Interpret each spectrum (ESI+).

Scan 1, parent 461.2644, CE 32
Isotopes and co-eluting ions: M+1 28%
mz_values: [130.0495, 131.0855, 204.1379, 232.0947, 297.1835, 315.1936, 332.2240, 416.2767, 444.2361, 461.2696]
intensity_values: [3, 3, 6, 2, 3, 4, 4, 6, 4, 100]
Low-mass fragments fit 131.0855 C10H11+, 130.0495 C5H8NO3+. No formula scored well. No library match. RT 525 s.

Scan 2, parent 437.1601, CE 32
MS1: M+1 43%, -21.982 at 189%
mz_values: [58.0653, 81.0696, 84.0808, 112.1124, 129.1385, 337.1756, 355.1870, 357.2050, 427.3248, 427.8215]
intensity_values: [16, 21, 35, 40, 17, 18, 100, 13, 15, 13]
Low-mass fragments fit 129.1385 C7H17N2+, 112.1124 C7H14N+, 84.0808 C5H10N+, 81.0696 C6H9+, 58.0653 C3H8N+. Often a marker: 84.0808 (lysine or pipecolate immonium); isomers are possible. No formula scored well. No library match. RT 527 s.

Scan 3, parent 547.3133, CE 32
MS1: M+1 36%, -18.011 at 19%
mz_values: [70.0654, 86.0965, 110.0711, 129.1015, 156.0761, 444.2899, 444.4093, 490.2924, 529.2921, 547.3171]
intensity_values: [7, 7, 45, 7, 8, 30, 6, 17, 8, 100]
Low-mass fragments fit 110.0711 C5H8N3+, 86.0965 C5H12N+, 70.0654 C4H8N+. Often a marker: 110.0711 (histidine immonium), 86.0965 (leucine or isoleucine immonium); isomers are possible. No formula scored well. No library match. RT 535 s.

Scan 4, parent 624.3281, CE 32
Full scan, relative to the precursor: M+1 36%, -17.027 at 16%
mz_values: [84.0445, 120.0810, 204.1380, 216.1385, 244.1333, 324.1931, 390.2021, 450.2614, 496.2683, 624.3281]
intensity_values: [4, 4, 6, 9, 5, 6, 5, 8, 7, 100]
Candidate ion formulas, none certain: C34H46N3O8+ 0.74. Assuming C34H46N3O8+: fragment formulas: 496.2683 C29H38NO6+, 390.2021 C20H28N3O5+, 244.1333 C15H18NO2+, 216.1385 C14H18NO+, 204.1380 C13H18NO+, 120.0810 C8H10N+, 84.0445 C4H6NO+. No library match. RT 525 s.

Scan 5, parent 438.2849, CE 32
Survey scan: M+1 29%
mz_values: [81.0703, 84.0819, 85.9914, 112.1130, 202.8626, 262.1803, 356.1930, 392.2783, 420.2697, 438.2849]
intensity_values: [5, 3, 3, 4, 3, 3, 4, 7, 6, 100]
Best ion formula, uncertain: C24H40NO6+. RT 528 s.

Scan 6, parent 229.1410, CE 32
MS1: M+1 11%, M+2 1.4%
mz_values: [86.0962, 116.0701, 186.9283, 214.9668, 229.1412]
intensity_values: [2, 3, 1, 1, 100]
Reads as inorganic or metal-containing ion. A better scan would help confirm this. RT 529 s.

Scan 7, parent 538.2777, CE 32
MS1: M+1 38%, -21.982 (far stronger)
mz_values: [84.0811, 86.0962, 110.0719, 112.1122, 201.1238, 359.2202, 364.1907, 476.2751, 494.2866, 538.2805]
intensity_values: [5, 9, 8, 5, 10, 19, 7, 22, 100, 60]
ann: ["C5H10N+", "C5H12N+", null, "C7H14N+", null, "C20H32NaO4+ loss of C9H9NO3", "C23H26NO3+ loss of C6H15NaO4", null, "C28H41NNaO5+ loss of CO2", "C29H41NNaO7+ (precursor)"]
C29H41NNaO7+; most likely C29H41NO7 as [M+Na]+. No structure assigned. This ion alone may not settle the call. RT 523 s.

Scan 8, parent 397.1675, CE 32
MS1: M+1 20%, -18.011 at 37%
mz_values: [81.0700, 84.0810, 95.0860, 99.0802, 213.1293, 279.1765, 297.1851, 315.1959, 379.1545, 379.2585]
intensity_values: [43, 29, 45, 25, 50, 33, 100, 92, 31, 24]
Low-mass fragments fit 99.0802 C6H11O+, 95.0860 C7H11+, 84.0810 C5H10N+, 81.0700 C6H9+. Often a marker: 84.0810 (lysine or pipecolate immonium); isomers are possible. No formula scored well. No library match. RT 527 s.

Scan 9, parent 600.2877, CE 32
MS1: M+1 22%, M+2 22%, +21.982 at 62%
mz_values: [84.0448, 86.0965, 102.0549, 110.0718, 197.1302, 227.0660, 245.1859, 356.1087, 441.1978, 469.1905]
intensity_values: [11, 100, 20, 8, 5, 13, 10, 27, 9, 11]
ann: ["C4H6NO+", "C5H12N+", "C4H8NO2+", "C5H8N3+", null, "C9H11N2O5+", "C12H25N2O3+", "C14H18N3O8+", "C19H29N4O8+ loss of C7H13NO3", null]
C26H42N5O11+; most likely C26H41N5O11 as [M+H]+. No structure assigned. RT 536 s.

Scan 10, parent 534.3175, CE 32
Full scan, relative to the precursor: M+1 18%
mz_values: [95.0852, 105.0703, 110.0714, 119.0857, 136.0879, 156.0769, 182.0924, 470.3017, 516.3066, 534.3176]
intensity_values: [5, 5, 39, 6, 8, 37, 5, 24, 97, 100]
Mass differences fit H2O to 516.3066, CH2O2 + H2O to 470.3017. Candidate ion formulas, none certain: C28H44N3O7+ 0.89. The first would be C28H43N3O7 as [M+H]+. Assuming C28H44N3O7+: fragment formulas: 516.3066 C28H42N3O6+, 470.3017 C27H40N3O4+, 182.0924 C8H12N3O2+, 156.0769 C6H10N3O2+, 136.0879 C7H10N3+, 119.0857 C9H11+, 110.0714 C5H8N3+, 105.0703 C8H9+, 95.0852 C7H11+. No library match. RT 532 s.

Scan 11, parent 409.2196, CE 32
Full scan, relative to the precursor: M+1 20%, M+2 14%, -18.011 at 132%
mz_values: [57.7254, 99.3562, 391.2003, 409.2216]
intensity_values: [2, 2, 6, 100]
Best ion formula, uncertain: C20H34NaO7+. A better scan would help confirm this. RT 528 s.

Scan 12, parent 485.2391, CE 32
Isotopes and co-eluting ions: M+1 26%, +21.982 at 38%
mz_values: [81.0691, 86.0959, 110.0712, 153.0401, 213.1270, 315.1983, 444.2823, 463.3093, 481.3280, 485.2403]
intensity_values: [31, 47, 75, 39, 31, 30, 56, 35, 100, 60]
ann: ["C6H9+", "C5H12N+", "C5H8N3+", null, "C15H17O+", "C23H25N+•", null, null, null, "C25H33N4O6+ (precursor)"]
Best ion formula, uncertain: C25H33N4O6+. This ion alone may not settle the call. RT 531 s.

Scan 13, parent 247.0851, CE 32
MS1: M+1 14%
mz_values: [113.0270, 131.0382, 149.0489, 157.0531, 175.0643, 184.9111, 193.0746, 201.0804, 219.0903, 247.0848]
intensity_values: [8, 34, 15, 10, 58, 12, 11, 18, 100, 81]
Mass differences fit CO to 219.0903, CH2O2 to 201.0804. No formula scored well. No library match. RT 526 s.

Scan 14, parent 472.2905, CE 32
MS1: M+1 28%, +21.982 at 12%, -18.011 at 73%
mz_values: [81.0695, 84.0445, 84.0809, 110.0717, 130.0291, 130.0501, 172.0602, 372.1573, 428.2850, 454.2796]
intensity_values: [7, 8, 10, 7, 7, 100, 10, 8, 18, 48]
ann: ["C6H9+", "C4H6NO+", "C5H10N+", null, null, "C5H8NO3+", "C7H10NO4+", null, null, "C24H40NO7+ loss of H2O"]
Best ion formula, uncertain: C24H42NO8+. This ion alone may not settle the call. RT 526 s.

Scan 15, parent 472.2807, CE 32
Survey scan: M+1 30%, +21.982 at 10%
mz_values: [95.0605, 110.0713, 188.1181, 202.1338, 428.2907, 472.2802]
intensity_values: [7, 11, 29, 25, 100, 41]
ann: ["C5H7N2+", "C5H8N3+", "C11H14N3+", "C12H16N3+", "C25H38N3O3+ loss of CO2", "C26H38N3O5+ (precursor)"]
Best ion formula, uncertain: C26H38N3O5+. RT 529 s.

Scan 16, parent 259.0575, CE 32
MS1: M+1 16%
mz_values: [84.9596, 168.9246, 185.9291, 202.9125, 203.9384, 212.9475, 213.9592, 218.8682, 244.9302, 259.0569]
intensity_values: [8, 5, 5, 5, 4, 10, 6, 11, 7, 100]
Reads as inorganic or metal-containing ion. RT 535 s.

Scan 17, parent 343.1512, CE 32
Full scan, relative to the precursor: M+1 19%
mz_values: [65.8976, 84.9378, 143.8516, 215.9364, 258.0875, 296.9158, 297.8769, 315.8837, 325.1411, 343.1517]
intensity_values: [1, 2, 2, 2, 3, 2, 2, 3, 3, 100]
Best ion formula, uncertain: C18H24NaO5+. A better scan would help confirm this. RT 535 s.

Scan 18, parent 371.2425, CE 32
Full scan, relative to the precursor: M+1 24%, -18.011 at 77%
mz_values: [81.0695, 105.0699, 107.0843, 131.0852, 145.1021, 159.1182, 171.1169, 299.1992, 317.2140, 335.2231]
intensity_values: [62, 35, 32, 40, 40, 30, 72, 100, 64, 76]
ann: ["C6H9+", "C8H9+", null, "C10H11+", "C11H13+", null, "C13H15+", null, null, "C20H31O4+ loss of 2 H2O"]
Best ion formula, uncertain: C20H35O6+. This ion alone may not settle the call. RT 524 s.

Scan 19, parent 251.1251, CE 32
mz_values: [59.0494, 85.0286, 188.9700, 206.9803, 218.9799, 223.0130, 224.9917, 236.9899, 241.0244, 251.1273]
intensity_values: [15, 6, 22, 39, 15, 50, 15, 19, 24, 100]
Low-mass fragments fit 85.0286 C4H5O2+, 59.0494 C3H7O+. No formula scored well. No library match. The spectrum may be mixed. RT 534 s.

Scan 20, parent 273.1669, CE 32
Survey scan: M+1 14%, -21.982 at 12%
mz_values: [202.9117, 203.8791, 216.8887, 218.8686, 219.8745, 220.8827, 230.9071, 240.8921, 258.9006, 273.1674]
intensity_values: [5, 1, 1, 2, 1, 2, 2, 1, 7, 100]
Reads as inorganic or metal-containing ion. RT 534 s.

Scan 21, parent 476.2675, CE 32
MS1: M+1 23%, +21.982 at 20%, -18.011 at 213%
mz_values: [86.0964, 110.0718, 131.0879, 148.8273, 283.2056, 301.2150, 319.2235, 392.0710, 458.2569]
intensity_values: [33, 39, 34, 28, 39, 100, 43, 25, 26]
Best ion formula, uncertain: C23H42NO7S+. This ion alone may not settle the call. RT 528 s.

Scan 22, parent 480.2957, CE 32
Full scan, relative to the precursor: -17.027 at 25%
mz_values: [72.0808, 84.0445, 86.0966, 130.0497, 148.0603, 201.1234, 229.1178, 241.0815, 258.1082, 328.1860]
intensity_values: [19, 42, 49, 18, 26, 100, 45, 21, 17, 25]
Low-mass fragments fit 130.0497 C5H8NO3+, 86.0966 C5H12N+, 84.0445 C4H6NO+, 72.0808 C4H10N+. Often a marker: 86.0966 (leucine or isoleucine immonium), 84.0445 (glutamate or glutamine fragment); isomers are possible. No formula scored well. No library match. RT 528 s.

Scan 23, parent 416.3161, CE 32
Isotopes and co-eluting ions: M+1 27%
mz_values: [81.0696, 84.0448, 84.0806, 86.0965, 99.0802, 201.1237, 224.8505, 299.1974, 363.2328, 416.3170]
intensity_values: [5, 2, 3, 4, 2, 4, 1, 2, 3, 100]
ann: ["C6H9+", "C4H6NO+", "C5H10N+", "C5H12N+", "C6H11O+", null, null, null, null, "C26H42NO3+ (precursor)"]
Best ion formula, uncertain: C26H42NO3+. RT 531 s.
Candidates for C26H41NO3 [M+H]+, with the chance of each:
  CC(C)CC1NCC2(CCC3(C)C(CCC4C5CCC(=O)C5(C)CCC43)C2)OC1=O (42%)
  CC(=O)OC1C(N2CCCCC2)CC2C3CCC4CCC(=O)CC4(C)C3CCC21C (9%)
  COC(=O)C1CCC2C3CCC4CC(=O)CCC4(C)C3C(NC3CCCC3)CC12C (8%)
  none of these (41%)

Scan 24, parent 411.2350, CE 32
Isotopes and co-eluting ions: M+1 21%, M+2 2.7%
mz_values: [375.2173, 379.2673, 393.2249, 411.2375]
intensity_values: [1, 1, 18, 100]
ann: [null, null, "C20H34NaO6+ loss of H2O", "C20H36NaO7+ (precursor)"]
Best ion formula, uncertain: C20H36NaO7+. A better scan would help confirm this. RT 524 s.

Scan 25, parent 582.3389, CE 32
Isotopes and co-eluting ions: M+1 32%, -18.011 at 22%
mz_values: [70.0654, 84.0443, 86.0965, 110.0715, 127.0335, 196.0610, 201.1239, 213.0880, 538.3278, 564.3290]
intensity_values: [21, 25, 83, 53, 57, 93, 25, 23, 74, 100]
Mass differences fit H2O to 564.3290. Low-mass fragments fit 110.0715 C5H8N3+, 86.0965 C5H12N+, 84.0443 C4H6NO+, 70.0654 C4H8N+. Often a marker: 110.0715 (histidine immonium), 86.0965 (leucine or isoleucine immonium), 84.0443 (glutamate or glutamine fragment); isomers are possible. No formula scored well. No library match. RT 536 s.

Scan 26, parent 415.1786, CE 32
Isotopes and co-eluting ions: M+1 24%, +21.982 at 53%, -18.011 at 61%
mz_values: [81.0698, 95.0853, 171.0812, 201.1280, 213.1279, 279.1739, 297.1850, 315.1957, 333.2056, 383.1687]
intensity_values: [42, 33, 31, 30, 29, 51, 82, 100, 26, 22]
Low-mass fragments fit 95.0853 C7H11+, 81.0698 C6H9+. No formula scored well. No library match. RT 526 s.

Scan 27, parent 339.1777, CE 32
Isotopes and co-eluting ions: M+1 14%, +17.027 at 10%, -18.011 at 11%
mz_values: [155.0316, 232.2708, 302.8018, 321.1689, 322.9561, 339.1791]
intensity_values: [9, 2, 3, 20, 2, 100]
Best ion formula, uncertain: C16H28NaO6+. RT 528 s.

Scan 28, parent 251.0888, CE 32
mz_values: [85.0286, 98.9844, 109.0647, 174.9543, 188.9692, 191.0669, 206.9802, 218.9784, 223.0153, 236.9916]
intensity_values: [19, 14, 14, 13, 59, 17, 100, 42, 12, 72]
Low-mass fragments fit 109.0647 C7H9O+, 85.0286 C4H5O2+. No formula scored well. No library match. The spectrum may be mixed. RT 526 s.

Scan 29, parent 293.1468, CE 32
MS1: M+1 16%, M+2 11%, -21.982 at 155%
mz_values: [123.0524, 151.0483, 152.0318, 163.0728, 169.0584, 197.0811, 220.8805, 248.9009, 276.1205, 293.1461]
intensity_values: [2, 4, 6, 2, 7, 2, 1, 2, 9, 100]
ann: ["C4H8N2NaO+ loss of C9H14O3", "C5H8N2NaO2+ loss of C8H14O2", "C5H7NNaO3+ loss of C8H15NO", "C8H12NaO2+ loss of C5H10N2O2", "C5H10N2NaO3+ loss of C8H12O", "C10H13O4+ loss of C3H9N2Na", null, null, "C13H19NNaO4+ loss of NH3", "C13H22N2NaO4+ (precursor)"]
A weak lead: FA 8:1 amide of glutamine, C13H22N2O4, [M+Na]+. RT 535 s.

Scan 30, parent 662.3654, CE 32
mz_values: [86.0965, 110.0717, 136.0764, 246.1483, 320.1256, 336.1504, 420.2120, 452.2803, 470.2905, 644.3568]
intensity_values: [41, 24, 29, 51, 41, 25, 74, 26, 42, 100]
Mass differences fit H2O to 644.3568. Low-mass fragments fit 110.0717 C5H8N3+, 86.0965 C5H12N+. Often a marker: 110.0717 (histidine immonium), 86.0965 (leucine or isoleucine immonium); isomers are possible. No formula scored well. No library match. The spectrum may be mixed. RT 533 s.

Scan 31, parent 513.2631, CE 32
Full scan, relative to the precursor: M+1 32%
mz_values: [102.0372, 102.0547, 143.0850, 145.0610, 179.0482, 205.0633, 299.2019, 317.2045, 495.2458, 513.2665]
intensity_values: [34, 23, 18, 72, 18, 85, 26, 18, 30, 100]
Low-mass fragments fit 145.0610 C5H9N2O3+, 102.0547 C4H8NO2+. No formula scored well. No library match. RT 530 s.

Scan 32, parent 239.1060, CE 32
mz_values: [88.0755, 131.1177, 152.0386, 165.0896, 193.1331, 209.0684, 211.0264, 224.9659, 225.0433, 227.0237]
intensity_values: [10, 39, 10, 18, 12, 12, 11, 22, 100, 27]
Best ion formula, uncertain: C8H19N2O4S+. The spectrum may be mixed. RT 523 s.

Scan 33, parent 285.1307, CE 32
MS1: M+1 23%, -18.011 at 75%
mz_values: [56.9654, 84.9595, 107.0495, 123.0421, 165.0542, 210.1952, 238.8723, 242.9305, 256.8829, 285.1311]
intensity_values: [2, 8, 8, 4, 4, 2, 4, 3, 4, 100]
Ion formula C12H22NaO6+; adduct and structure open. This ion alone may not settle the call. RT 523 s.

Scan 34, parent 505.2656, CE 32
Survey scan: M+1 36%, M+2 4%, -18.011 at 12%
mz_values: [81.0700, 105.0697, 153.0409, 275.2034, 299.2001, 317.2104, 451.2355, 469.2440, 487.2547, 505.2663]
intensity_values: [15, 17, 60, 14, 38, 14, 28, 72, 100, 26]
ann: ["C6H9+", "C8H9+", "C5H5N4O2+", null, "C20H27O2+", "C20H29O3+ loss of C5H8N4O4", "C25H31N4O4+ loss of 3 H2O", "C25H33N4O5+ loss of 2 H2O", "C25H35N4O6+ loss of H2O", "C25H37N4O7+ (precursor)"]
C25H37N4O7+; most likely C25H36N4O7 as [M+H]+. No structure assigned. RT 534 s.

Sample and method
Organism or sample type: Homo sapiens
Mass spectrometer: Thermo Q Exactive HF-X Orbitrap
Material: seminal plasma
Birth outcome: Not-live birth
Clinical group: normal semen quality
Sample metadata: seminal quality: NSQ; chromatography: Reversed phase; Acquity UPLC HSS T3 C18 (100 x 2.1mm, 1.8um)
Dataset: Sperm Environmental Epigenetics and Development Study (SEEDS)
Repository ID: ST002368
